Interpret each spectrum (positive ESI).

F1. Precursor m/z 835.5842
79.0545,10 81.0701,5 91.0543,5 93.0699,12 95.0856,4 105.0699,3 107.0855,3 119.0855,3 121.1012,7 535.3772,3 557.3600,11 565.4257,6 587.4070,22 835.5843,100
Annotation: Low-mass fragments fit 95.0856 C7H11+, 93.0699 C7H9+, 91.0543 C7H7+, 81.0701 C6H9+, 79.0545 C6H7+. Possible markers: 91.0543 (benzyl or tropylium). RT = 771 s

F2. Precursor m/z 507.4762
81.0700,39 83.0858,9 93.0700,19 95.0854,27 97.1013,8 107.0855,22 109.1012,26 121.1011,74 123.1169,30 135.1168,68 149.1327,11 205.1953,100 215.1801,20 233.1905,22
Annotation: Low-mass fragments fit 135.1168 C10H15+, 123.1169 C9H15+, 109.1012 C8H13+, 95.0854 C7H11+, 81.0700 C6H9+. Ranked ion formulas (unconfirmed): C33H63O3+ (95% of fragment height). RT = 774 s

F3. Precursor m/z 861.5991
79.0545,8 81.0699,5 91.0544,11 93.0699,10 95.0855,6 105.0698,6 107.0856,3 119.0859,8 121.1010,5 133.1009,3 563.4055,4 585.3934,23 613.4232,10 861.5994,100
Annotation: Best ion formula, uncertain: C55H82NaO6+. RT = 775 s

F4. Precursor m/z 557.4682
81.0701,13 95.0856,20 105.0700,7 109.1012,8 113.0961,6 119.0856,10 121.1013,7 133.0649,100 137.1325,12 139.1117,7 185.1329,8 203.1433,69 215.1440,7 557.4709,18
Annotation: Low-mass fragments fit 137.1325 C10H17+, 119.0856 C9H11+, 109.1012 C8H13+, 95.0856 C7H11+, 81.0701 C6H9+. RT = 779 s

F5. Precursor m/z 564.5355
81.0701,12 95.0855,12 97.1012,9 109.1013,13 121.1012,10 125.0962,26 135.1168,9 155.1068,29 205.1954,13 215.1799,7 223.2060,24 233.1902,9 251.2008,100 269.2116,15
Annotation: Best ion formula, uncertain: C36H70NO3+. Confidence 0.70. RT = 780 s

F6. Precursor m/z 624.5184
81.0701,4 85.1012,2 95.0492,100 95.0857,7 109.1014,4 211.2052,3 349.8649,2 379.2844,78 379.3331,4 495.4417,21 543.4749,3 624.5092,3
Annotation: Best ion formula, uncertain: C37H70NO6+. RT = 781 s

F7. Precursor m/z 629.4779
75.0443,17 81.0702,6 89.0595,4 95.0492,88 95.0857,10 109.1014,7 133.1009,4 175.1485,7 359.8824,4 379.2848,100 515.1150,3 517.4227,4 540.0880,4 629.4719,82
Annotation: Low-mass fragments fit 109.1014 C8H13+, 95.0857 C7H11+, 95.0492 C6H7O+, 81.0702 C6H9+, 75.0443 C3H7O2+. Ranked ion formulas (unconfirmed): C39H65O6+ (71% of fragment height). The first would be C39H64O6 as [M+H]+. RT = 782 s

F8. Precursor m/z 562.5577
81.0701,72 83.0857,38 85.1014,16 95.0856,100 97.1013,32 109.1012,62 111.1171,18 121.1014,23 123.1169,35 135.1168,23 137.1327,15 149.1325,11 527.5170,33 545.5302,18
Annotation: Precursor loses NH3 to 545.5302. Best ion formula, uncertain: C37H72NO2+. Confidence 0.65. RT = 793 s

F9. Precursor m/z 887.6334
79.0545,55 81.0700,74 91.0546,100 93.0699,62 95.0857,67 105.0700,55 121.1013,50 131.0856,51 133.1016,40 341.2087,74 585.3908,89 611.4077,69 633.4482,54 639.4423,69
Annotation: Low-mass fragments fit 95.0857 C7H11+, 93.0699 C7H9+, 91.0546 C7H7+, 81.0700 C6H9+, 79.0545 C6H7+. Possible markers: 91.0546 (benzyl or tropylium). RT = 795 s

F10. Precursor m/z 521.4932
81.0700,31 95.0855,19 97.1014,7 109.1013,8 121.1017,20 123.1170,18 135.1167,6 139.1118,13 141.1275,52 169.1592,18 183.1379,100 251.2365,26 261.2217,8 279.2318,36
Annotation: Low-mass fragments fit 169.1592 C11H21O+, 141.1275 C9H17O+, 123.1170 C9H15+, 95.0855 C7H11+, 81.0700 C6H9+. Ranked ion formulas (unconfirmed): C34H65O3+ (97% of fragment height). RT = 796 s

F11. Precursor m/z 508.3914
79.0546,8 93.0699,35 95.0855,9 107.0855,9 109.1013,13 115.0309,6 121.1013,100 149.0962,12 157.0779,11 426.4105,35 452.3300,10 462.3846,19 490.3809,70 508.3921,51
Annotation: Precursor loses H2O to 490.3809, CH2O2 to 462.3846. Low-mass fragments fit 149.0962 C10H13O+, 109.1013 C8H13+, 107.0855 C8H11+, 95.0855 C7H11+, 93.0699 C7H9+. Ranked ion formulas (unconfirmed): C30H55NO3P+ (94% of fragment height); C31H55ClNO2+ (94% of fragment height). The first would be C30H54NO3P as [M+H]+. RT = 797 s

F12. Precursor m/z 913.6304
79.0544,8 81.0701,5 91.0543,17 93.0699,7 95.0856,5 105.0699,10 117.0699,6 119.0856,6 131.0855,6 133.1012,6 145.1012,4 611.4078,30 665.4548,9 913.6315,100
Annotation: Best ion formula, uncertain: C59H86NaO6+. RT = 803 s

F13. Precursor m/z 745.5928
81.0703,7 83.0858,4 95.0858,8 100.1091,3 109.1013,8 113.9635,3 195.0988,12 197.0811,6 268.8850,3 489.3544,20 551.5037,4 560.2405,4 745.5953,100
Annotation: Best ion formula, uncertain: C44H82NaO7+. RT = 804 s

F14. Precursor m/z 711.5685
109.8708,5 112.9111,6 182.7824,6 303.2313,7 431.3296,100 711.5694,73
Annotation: Ranked ion formulas (unconfirmed): C42H80O6P+ (64% of fragment height). RT = 812 s

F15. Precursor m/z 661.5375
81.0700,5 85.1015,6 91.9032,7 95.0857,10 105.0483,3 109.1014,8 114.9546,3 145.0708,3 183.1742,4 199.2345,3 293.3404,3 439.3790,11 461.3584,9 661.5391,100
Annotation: Best ion formula, uncertain: C39H74NaO6+. RT = 813 s

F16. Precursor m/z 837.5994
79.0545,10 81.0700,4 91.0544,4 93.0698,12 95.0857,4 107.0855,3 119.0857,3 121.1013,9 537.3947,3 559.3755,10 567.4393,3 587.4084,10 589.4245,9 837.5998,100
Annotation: Best ion formula, uncertain: C53H82NaO6+. RT = 814 s

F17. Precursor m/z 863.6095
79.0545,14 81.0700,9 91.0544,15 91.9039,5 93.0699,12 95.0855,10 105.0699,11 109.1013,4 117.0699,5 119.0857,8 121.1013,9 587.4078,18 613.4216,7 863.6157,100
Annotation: Low-mass fragments fit 105.0699 C8H9+, 95.0855 C7H11+, 93.0699 C7H9+, 91.0544 C7H7+, 79.0545 C6H7+. Possible markers: 91.0544 (benzyl or tropylium). RT = 814 s

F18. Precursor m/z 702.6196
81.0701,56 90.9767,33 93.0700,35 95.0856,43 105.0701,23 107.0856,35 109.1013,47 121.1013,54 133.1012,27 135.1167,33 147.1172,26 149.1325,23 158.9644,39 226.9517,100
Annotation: Low-mass fragments fit 109.1013 C8H13+, 107.0856 C8H11+, 95.0856 C7H11+, 93.0700 C7H9+, 81.0701 C6H9+. RT = 818 s

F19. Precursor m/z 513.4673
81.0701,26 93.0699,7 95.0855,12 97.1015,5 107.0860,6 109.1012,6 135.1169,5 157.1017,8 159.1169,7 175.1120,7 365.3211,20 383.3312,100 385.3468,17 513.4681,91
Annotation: Best ion formula, uncertain: C35H61O2+. Confidence 0.60. RT = 821 s

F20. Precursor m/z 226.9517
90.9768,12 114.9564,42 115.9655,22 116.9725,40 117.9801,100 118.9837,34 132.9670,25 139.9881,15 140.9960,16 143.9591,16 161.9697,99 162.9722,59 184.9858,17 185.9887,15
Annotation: Likely inorganic or metal-containing ion. Confidence 0.80. RT = 825 s

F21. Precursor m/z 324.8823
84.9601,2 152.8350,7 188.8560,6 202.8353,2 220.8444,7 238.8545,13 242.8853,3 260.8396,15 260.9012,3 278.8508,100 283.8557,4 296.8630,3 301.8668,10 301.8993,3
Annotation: Likely inorganic or metal-containing ion. Confidence 0.80. RT = 825 s

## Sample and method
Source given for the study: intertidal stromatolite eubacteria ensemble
Instrument: Q Exactive
Preparation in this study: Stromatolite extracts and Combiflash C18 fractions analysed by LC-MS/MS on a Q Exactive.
Sample: setting: intertidal pool
Data set: South African Stromatolites 03/18 Scoenmakerskop
